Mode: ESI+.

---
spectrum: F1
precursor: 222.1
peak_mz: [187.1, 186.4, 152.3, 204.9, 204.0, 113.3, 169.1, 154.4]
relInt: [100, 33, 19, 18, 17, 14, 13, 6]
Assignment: Best ion formula, uncertain: C7H12NO7+. The call may need more than this one scan. RT = 481 s Collision energy 35.

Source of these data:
Study organism: Spinacia oleracea
Mass spectrometer: LTQ-FT (Thermo Fisher Scientific)
This injection: cultivar: Kurohaminstarland; organism: Spinacia oleracea; tissue: leaf
Dataset: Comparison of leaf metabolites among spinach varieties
